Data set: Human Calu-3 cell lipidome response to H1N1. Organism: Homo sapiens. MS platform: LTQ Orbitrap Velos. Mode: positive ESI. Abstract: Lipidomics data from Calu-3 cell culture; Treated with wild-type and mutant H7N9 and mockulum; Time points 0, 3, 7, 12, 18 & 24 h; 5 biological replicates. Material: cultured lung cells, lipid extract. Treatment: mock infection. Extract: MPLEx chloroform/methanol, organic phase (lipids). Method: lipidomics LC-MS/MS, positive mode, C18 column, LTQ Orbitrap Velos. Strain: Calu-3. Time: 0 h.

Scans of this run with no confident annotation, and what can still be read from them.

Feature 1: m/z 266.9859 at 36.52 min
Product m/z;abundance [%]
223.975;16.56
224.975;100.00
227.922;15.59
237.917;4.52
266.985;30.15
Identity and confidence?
Reads as inorganic or metal-containing ion.

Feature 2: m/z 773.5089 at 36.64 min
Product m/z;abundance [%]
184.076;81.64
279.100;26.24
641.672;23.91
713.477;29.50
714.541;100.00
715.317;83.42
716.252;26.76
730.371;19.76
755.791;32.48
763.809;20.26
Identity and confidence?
Tentative composition C40H74N2O10P+.

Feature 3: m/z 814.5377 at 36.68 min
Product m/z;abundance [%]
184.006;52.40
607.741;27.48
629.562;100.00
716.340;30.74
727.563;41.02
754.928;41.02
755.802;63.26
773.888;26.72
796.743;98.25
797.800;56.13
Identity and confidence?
Tentative composition C42H77N3O10P+. This ion alone may not settle the call. Much of the strong signal is not assigned to this ion.

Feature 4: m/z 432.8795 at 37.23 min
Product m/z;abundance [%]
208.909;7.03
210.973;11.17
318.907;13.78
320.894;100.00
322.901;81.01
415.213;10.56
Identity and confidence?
Reads as inorganic or metal-containing ion. This scan alone may not settle the call.

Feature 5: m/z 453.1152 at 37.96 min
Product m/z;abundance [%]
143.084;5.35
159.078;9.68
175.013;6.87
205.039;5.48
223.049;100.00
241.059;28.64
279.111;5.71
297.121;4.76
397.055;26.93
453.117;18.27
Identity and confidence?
Tentative composition C22H22NaO9+. This scan alone may not settle the call. Much of the strong signal is not assigned to this ion.

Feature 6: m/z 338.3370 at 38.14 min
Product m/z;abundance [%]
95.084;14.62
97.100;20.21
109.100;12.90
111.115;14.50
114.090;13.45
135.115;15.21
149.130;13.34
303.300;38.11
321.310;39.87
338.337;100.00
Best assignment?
Mass differences fit NH3 to 321.310, H2O + NH3 to 303.300.

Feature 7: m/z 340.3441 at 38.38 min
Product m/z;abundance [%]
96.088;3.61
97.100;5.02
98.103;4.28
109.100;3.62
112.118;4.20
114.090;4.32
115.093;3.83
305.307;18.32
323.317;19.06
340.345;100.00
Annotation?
Mass differences fit NH3 to 323.317, H2O + NH3 to 305.307.

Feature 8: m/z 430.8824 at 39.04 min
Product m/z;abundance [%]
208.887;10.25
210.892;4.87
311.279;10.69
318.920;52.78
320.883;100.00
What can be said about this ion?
Reads as inorganic or metal-containing ion. This scan alone may not settle the call.

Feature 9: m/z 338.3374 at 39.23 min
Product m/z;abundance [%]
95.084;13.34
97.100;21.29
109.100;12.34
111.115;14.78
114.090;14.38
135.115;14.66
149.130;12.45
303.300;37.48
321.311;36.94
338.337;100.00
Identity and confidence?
Mass differences fit NH3 to 321.311, H2O + NH3 to 303.300.

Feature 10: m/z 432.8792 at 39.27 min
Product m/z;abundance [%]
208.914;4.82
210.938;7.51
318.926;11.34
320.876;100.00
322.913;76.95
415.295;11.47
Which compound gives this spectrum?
Reads as inorganic or metal-containing ion.

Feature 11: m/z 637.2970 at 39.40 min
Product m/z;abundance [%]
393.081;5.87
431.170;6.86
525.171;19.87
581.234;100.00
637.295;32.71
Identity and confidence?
Ranked ion formulas (unconfirmed): C34H46NaO10+ 0.11. Mass differences fit C4H8 to 581.234.

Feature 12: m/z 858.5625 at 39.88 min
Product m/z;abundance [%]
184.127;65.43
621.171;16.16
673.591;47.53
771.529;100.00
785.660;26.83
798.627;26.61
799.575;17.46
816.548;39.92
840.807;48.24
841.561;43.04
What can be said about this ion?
Tentative composition C44H81N3O11P+. This ion alone may not settle the call.

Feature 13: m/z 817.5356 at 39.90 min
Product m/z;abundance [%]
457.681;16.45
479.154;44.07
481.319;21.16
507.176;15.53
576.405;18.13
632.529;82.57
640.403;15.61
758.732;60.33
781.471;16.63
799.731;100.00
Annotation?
Tentative composition C42H78N2O11P+. This scan alone may not settle the call.

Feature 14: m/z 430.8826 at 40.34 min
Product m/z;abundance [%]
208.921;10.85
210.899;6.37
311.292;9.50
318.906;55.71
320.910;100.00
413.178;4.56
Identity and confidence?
Reads as inorganic or metal-containing ion. This scan alone may not settle the call.

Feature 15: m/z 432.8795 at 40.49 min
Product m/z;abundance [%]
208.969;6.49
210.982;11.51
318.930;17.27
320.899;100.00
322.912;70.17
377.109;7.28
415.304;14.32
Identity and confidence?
Reads as inorganic or metal-containing ion. This scan alone may not settle the call.
